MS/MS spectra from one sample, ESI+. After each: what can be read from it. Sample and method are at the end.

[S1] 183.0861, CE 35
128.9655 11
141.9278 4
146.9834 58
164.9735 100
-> Tentative composition C6H15O6+. This scan alone may not settle the call. Some main peaks are unassigned, so the spectrum may be mixed. RT 4171 s.

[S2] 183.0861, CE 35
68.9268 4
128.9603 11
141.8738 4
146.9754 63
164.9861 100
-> Tentative composition C6H15O6+. This scan alone may not settle the call. Some main peaks are unassigned, so the spectrum may be mixed. RT 4176 s.

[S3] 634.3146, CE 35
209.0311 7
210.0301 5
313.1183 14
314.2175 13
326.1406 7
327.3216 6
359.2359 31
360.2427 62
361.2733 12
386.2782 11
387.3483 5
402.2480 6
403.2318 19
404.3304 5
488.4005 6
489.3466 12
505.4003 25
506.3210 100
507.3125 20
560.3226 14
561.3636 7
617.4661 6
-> Tentative formulas, best first: C32H48N3O8S+ 0.10. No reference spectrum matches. RT 4181 s.

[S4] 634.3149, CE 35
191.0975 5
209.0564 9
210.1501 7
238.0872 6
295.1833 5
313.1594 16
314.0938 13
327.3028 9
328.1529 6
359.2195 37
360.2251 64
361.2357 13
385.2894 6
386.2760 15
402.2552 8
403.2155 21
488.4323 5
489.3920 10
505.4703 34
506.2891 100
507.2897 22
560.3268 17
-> Tentative formulas, best first: C32H48N3O8S+ 0.36. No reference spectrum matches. RT 4190 s.

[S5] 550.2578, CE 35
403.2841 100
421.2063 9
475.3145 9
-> Tentative formulas, best first: C27H40N3O7S+ 0.16; C25H45NO8PS+ 0.09. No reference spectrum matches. RT 4194 s.

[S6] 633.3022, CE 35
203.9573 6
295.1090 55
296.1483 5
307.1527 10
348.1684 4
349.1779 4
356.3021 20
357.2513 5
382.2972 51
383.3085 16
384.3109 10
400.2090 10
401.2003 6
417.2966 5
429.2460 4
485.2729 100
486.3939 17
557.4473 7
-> Tentative formulas, best first: C27H50N2NaO11S+ 0.13. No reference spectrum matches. RT 4195 s.

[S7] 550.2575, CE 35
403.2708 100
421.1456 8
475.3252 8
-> Tentative formulas, best first: C27H40N3O7S+ 0.18. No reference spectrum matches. RT 4198 s.

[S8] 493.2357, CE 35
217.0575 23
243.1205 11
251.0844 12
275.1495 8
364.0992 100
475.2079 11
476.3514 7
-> Tentative formulas, best first: C25H37N2O6S+ 0.09. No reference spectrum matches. RT 4281 s.

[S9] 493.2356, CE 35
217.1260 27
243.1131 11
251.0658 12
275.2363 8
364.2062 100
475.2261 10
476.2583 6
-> Mass differences fit H2O to 475.2261. Tentative formulas, best first: C25H37N2O6S+ 0.68. If right, neutral C25H36N2O6S, [M+H]+. Under C25H37N2O6S+: main product ions: 475.2261 C25H35N2O5S+, 275.2363 C19H31O+, 251.0658 C11H11N2O5+, 243.1131 C14H15N2O2+, 217.1260 C11H21O2S+. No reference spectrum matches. RT 4291 s.

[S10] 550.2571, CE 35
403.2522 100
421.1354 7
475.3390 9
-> Tentative formulas, best first: C27H40N3O7S+ 0.10. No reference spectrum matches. RT 4295 s.

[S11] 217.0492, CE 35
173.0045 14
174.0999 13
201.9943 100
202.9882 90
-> Tentative composition C12H9O4+. This scan alone may not settle the call. Some main peaks are unassigned, so the spectrum may be mixed. RT 4296 s.

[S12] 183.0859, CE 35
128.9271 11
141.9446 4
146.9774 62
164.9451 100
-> Tentative composition C6H15O6+. Some main peaks are unassigned, so the spectrum may be mixed. RT 4310 s.

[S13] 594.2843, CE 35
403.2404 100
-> Tentative formulas, best first: C29H44N3O8S+ 0.15. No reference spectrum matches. RT 4315 s.

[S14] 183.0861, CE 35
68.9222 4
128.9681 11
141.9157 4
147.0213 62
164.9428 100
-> Tentative composition C6H15O6+. Some main peaks are unassigned, so the spectrum may be mixed. RT 4320 s.

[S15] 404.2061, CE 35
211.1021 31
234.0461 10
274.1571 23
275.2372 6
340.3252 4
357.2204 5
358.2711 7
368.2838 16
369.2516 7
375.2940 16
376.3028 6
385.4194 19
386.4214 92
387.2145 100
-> Tentative composition C22H30NO6+. This spectrum alone may not be enough to confirm it. Some main peaks are unassigned, so the spectrum may be mixed. RT 4335 s.

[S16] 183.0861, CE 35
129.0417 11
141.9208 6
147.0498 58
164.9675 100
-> Tentative composition C6H15O6+. Some main peaks are unassigned, so the spectrum may be mixed. RT 4368 s.

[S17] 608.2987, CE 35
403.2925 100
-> Tentative formulas, best first: C31H47NO9P+ 0.61. If right, neutral C31H46NO9P, [M+H]+. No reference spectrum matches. RT 4372 s.

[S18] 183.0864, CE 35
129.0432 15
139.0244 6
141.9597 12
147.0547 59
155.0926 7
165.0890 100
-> Tentative composition C6H15O6+. This scan alone may not settle the call. Some main peaks are unassigned, so the spectrum may be mixed. RT 4410 s.

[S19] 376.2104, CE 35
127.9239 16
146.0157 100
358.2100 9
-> Tentative formulas, best first: C21H30NO5+ 0.38. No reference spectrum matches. RT 4415 s.

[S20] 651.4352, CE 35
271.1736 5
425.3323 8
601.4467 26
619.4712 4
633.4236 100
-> Mass differences fit H2O to 633.4236. Tentative formulas, best first: C35H65NaO7P+ 0.22. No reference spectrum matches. RT 4425 s.

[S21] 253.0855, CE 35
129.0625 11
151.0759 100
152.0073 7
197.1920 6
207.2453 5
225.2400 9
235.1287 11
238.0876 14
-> Tentative composition C16H13O3+. RT 4441 s.

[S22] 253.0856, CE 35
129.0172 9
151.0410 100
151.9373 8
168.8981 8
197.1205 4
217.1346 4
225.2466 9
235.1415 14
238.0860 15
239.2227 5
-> Tentative composition C16H13O3+. This scan alone may not settle the call. Some main peaks are unassigned, so the spectrum may be mixed. RT 4471 s.

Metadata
Listed for the study as a whole: Petroselinum crispum, blank sample
MS platform: LTQ-FT (Thermo Fisher Scientific)
Run details: treatment: cultivation shelf grown; cultivar: Paramount; tissue: root; organism: Petroselinum crispum
Data set: LC-MS analysis of parsley
Repository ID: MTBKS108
